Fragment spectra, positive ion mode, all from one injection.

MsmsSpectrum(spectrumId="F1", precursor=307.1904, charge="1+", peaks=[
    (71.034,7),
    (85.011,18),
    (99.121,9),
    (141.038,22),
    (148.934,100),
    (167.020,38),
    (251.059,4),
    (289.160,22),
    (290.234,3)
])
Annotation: Composition C18H27O4+; not identified further. This scan alone may not settle the call. Much of the strong signal is not assigned to this ion. Retention time: 45.2 min.

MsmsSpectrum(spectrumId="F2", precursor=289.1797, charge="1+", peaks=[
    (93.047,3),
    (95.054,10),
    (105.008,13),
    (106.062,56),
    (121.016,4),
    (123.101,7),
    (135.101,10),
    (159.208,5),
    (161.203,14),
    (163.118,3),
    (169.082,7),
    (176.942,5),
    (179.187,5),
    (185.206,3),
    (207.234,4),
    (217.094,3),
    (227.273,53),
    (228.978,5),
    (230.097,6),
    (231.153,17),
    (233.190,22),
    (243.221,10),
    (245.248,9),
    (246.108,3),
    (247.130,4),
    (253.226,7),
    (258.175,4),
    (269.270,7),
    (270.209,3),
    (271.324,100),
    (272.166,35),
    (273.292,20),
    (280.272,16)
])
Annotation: Best ion formula, uncertain: C18H25O3+. Much of the strong signal is not assigned to this ion. Retention time: 45.7 min.

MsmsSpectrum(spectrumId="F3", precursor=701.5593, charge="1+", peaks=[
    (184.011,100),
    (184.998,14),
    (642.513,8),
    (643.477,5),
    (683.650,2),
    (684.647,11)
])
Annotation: Best ion formula, uncertain: C39H78N2O6P+. This scan alone may not settle the call. Retention time: 45.9 min.

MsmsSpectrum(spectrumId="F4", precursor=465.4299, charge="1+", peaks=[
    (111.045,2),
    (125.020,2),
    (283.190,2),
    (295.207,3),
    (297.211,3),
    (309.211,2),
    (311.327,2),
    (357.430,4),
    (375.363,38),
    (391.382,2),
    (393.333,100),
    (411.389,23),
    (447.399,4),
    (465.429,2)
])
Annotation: Best ion formula, uncertain: C30H57O3+. This ion alone may not settle the call. Retention time: 45.1 min.

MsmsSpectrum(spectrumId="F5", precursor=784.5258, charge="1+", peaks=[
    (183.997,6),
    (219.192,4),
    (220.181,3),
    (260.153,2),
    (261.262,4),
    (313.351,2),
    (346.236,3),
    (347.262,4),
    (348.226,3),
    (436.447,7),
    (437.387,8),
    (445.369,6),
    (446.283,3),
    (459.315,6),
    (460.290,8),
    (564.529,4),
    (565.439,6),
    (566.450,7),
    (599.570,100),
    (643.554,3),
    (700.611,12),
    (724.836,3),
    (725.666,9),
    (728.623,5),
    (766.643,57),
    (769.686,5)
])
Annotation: Best ion formula, uncertain: C48H70N3O6+. This ion alone may not settle the call. Much of the strong signal is not assigned to this ion. Retention time: 45.5 min.

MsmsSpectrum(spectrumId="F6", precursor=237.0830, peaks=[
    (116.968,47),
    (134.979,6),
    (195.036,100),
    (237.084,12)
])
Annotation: Likely calcium adduct ion: CaC8H21O3S+. Retention time: 45.0 min.

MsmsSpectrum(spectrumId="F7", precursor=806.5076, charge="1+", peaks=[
    (241.086,8,"C15H13O3+"),
    (370.170,53),
    (588.367,100),
    (589.431,3)
])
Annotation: Ion C48H69N3NaO6+, likely [M+Na]+ of C48H69N3O6; structure open. This scan alone may not settle the call. Retention time: 45.4 min.
Ranked candidates for C48H69N3O6 [M+Na]+: Irganox 3114, CC(C)(C)c1cc(Cn2c(=O)n(Cc3cc(C(C)(C)C)c(O)c(C(C)(C)C)c3)c(=O)n(Cc3cc(C(C)(C)C)c(O)c(C(C)(C)C)c3)c2=O)cc(C(C)(C)C)c1O (30%); something else (70%)

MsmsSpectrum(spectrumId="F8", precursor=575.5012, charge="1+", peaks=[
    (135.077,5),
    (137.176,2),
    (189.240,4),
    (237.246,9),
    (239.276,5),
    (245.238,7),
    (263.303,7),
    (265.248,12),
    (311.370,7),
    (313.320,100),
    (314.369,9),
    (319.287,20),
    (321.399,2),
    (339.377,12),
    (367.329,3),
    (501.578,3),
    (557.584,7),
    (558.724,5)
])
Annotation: Composition C37H67O4+; not identified further. This scan alone may not settle the call. Much of the strong signal is not assigned to this ion. Retention time: 46.0 min.

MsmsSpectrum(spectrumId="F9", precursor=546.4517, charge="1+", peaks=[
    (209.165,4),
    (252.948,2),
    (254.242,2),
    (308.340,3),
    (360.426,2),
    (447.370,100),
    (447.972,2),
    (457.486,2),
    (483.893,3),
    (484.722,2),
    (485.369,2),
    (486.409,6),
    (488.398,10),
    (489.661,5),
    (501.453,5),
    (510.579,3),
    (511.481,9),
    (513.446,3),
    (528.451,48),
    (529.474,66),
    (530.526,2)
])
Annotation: Best ion formula, uncertain: C34H60NO4+. Retention time: 45.7 min.

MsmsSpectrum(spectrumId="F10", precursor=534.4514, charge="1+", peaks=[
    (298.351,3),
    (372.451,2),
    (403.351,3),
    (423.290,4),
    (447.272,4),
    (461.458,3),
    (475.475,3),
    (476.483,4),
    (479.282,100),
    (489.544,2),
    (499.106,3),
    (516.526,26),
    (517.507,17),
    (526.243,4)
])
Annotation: Composition C33H60NO4+; not identified further. This scan alone may not settle the call. Much of the strong signal is not assigned to this ion. Retention time: 46.1 min.

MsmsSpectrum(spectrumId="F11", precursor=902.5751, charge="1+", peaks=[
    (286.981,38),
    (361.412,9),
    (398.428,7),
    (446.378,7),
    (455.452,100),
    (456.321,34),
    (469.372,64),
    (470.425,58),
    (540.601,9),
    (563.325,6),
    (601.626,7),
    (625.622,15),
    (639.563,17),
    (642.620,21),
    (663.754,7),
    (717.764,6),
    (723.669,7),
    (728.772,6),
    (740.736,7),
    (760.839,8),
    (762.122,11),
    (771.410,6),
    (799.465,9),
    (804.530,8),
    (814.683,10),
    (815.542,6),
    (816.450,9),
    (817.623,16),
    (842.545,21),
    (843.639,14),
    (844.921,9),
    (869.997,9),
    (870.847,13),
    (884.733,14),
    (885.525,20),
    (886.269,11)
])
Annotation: Best ion formula, uncertain: C47H85NO13P+. This ion alone may not settle the call. Retention time: 45.6 min.

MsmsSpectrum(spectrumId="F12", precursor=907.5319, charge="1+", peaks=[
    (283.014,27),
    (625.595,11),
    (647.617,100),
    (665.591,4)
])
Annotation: Best ion formula, uncertain: C47H81NaO13P+. Retention time: 45.3 min.

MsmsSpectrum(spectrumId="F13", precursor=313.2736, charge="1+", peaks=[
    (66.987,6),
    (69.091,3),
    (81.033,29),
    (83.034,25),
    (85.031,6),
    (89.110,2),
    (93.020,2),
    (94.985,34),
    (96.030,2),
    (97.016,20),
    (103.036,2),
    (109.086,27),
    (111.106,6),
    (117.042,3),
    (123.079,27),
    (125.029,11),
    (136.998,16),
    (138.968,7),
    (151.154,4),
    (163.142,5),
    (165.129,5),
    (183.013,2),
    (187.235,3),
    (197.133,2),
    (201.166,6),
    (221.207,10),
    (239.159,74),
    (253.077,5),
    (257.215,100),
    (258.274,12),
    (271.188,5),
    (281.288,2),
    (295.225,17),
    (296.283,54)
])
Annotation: Composition C19H37O3+; not identified further. This scan alone may not settle the call. Much of the strong signal is not assigned to this ion. Retention time: 45.9 min.

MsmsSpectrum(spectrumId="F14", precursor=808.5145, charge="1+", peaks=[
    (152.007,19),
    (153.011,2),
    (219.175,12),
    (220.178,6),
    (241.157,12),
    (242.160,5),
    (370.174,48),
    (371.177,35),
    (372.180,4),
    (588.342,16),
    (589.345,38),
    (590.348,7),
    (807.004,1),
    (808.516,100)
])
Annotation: Best ion formula, uncertain: C48H69N3NaO6+. The selected precursor is its M+2 isotope peak. Retention time: 45.6 min.

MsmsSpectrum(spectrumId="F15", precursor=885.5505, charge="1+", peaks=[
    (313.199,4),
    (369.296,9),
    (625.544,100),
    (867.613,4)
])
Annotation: Best ion formula, uncertain: C47H82O13P+. This scan alone may not settle the call. Retention time: 45.2 min.

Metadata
Species: Homo sapiens
Instrument: LTQ Orbitrap Velos
Study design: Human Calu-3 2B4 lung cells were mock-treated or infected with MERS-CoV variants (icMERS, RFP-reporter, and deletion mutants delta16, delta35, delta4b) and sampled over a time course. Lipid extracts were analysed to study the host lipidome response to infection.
Sample metadata: method: lipidomics, positive mode; time: 18 hours; material: Calu-3 2B4 cells; treatment: mock infection
Title: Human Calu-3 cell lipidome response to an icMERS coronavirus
